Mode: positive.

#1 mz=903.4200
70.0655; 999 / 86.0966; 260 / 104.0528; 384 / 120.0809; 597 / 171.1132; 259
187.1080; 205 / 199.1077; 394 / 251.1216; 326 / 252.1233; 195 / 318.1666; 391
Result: Fragments with one fitting formula: 171.1132 C8H15N2O2+, 120.0809 C8H10N+, 86.0966 C5H12N+, 70.0655 C4H8N+. Often a marker: 120.0809 (phenylalanine immonium), 86.0966 (leucine or isoleucine immonium), 70.0655 (proline immonium); isomers are possible. RT = 192 s

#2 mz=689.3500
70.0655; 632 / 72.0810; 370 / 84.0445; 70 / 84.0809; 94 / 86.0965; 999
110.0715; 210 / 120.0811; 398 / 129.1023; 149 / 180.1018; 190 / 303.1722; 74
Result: Fragments with one fitting formula: 129.1023 C6H13N2O+, 120.0811 C8H10N+, 110.0715 C5H8N3+, 86.0965 C5H12N+, 84.0809 C5H10N+, 84.0445 C4H6NO+, 72.0810 C4H10N+, 70.0655 C4H8N+. Often a marker: 120.0811 (phenylalanine immonium), 110.0715 (histidine immonium), 86.0965 (leucine or isoleucine immonium); isomers are possible. RT = 219 s

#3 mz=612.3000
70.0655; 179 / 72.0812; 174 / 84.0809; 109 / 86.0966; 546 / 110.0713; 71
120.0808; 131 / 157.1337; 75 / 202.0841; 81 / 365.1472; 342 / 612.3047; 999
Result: Fragments with one fitting formula: 157.1337 C8H17N2O+, 120.0808 C8H10N+, 110.0713 C5H8N3+, 86.0966 C5H12N+, 84.0809 C5H10N+, 72.0812 C4H10N+, 70.0655 C4H8N+. Often a marker: 120.0808 (phenylalanine immonium), 86.0966 (leucine or isoleucine immonium), 84.0809 (lysine or pipecolate immonium); isomers are possible. RT = 224 s

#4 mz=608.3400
70.0654; 698 (C4H8N+) / 72.0809; 358 (C4H10N+) / 84.0446; 69 (C4H6NO+) / 84.0810; 205 (C5H10N+) / 86.0965; 999 (C5H12N+)
110.0710; 159 (C5H8N3+) / 120.0808; 327 (C8H10N+) / 129.1024; 185 (C6H13N2O+) / 146.1179; 70 (C7H16NO2+) / 608.3459; 108 (precursor)
Result: Ion formula probably C31H47N5NaO6+. This ion alone may not settle the call. Estimated probability 0.64. RT = 225 s

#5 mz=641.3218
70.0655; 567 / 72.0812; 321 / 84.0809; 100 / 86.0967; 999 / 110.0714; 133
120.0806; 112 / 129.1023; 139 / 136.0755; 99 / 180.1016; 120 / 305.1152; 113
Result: Fragments with one fitting formula: 136.0755 C8H10NO+, 129.1023 C6H13N2O+, 120.0806 C8H10N+, 110.0714 C5H8N3+, 86.0967 C5H12N+, 84.0809 C5H10N+, 72.0812 C4H10N+, 70.0655 C4H8N+. Often a marker: 86.0967 (leucine or isoleucine immonium), 70.0655 (proline immonium); isomers are possible. RT = 253 s

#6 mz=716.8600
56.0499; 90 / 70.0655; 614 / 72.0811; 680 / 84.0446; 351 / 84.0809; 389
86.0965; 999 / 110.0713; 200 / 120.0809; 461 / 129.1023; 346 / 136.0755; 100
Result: Fragments with one fitting formula: 129.1023 C6H13N2O+, 120.0809 C8H10N+, 110.0713 C5H8N3+, 86.0965 C5H12N+, 84.0809 C5H10N+, 84.0446 C4H6NO+, 72.0811 C4H10N+, 70.0655 C4H8N+, 56.0499 C3H6N+. Often a marker: 120.0809 (phenylalanine immonium), 110.0713 (histidine immonium), 86.0965 (leucine or isoleucine immonium); isomers are possible. RT = 261 s

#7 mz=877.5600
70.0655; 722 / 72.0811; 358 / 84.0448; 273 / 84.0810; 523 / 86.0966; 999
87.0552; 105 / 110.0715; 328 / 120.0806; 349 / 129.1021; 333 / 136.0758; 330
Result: Fragments with one fitting formula: 136.0758 C8H10NO+, 129.1021 C6H13N2O+, 120.0806 C8H10N+, 110.0715 C5H8N3+, 87.0552 C3H7N2O+, 86.0966 C5H12N+, 84.0810 C5H10N+, 84.0448 C4H6NO+, 72.0811 C4H10N+, 70.0655 C4H8N+. Often a marker: 136.0758 (tyrosine immonium), 120.0806 (phenylalanine immonium), 110.0715 (histidine immonium); isomers are possible. RT = 284 s

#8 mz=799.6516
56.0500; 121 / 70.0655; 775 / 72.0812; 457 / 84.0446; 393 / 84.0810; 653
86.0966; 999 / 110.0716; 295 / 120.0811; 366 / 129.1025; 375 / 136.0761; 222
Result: Fragments with one fitting formula: 136.0761 C8H10NO+, 129.1025 C6H13N2O+, 120.0811 C8H10N+, 110.0716 C5H8N3+, 86.0966 C5H12N+, 84.0810 C5H10N+, 84.0446 C4H6NO+, 72.0812 C4H10N+, 70.0655 C4H8N+, 56.0500 C3H6N+. Often a marker: 136.0761 (tyrosine immonium), 120.0811 (phenylalanine immonium), 110.0716 (histidine immonium); isomers are possible. RT = 284 s

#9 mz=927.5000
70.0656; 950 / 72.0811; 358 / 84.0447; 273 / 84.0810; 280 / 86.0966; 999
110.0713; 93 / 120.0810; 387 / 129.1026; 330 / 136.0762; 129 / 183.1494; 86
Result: Fragments with one fitting formula: 136.0762 C8H10NO+, 129.1026 C6H13N2O+, 120.0810 C8H10N+, 110.0713 C5H8N3+, 86.0966 C5H12N+, 84.0810 C5H10N+, 84.0447 C4H6NO+, 72.0811 C4H10N+, 70.0656 C4H8N+. Often a marker: 120.0810 (phenylalanine immonium), 86.0966 (leucine or isoleucine immonium), 84.0810 (lysine or pipecolate immonium); isomers are possible. RT = 319 s

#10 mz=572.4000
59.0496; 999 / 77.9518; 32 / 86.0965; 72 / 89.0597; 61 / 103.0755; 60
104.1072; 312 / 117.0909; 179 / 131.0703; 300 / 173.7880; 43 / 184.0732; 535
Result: Fragments with one fitting formula: 131.0703 C6H11O3+, 117.0909 C6H13O2+, 104.1072 C5H14NO+, 103.0755 C5H11O2+, 89.0597 C4H9O2+, 86.0965 C5H12N+, 59.0496 C3H7O+. Often a marker: 104.1072 (choline); isomers are possible. RT = 374 s

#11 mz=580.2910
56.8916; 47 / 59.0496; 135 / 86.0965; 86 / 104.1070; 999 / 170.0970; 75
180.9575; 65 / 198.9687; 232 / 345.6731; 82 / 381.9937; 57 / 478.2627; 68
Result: Fragments with one fitting formula: 170.0970 C12H12N+, 104.1070 C5H14NO+, 86.0965 C5H12N+, 59.0496 C3H7O+. Often a marker: 104.1070 (choline); isomers are possible. RT = 407 s

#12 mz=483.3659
89.0598; 349 / 104.1071; 202 / 115.0366; 435 (C3H8NaO3+) / 184.0743; 97 / 241.8815; 47
283.1754; 77 / 341.3038; 71 / 342.3104; 70 / 432.6732; 46 / 483.3665; 999 (precursor)
Result: C26H52NaO6+; most likely C26H52O6 as [M+Na]+. No structure assigned. A better scan would help confirm this. Estimated probability 0.76. RT = 449 s

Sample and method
Species: Mus musculus
Mass spectrometer: Q Exactive
Method: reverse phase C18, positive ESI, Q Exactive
Material: colon
Extract: methanol-water (1:1)
Title: ABX 3D Mouse Plates 1-16
